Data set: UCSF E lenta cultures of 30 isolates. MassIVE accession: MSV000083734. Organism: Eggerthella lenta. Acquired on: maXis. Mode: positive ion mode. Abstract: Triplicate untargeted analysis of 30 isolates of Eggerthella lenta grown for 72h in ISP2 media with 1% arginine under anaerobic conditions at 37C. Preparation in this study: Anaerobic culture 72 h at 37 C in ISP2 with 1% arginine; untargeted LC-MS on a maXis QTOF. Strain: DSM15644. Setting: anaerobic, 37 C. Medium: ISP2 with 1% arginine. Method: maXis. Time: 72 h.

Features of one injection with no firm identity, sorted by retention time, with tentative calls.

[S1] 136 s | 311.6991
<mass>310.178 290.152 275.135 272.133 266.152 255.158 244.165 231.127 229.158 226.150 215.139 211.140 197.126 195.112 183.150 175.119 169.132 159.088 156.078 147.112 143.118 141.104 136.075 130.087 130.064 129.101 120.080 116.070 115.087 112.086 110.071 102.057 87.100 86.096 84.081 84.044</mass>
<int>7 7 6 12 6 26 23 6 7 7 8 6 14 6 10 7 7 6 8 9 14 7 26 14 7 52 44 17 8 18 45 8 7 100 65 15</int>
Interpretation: Small ions: 86.096 C5H12N+, 84.081 C5H10N+, 84.044 C4H6NO+. No confident formula. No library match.

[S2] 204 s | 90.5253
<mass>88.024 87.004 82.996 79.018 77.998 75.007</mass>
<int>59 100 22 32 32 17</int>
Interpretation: No confident formula. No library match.

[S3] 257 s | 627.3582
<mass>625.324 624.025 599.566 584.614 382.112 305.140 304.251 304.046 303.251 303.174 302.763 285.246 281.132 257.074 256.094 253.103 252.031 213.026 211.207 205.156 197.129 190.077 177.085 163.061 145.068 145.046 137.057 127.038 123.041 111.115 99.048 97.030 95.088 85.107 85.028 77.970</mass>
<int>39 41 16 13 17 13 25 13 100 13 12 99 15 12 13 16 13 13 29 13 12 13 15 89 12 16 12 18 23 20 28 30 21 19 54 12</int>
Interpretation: Losses from the precursor: C12H20O10 to 303.251. Small ions: 85.028 C4H5O2+. No confident formula. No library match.
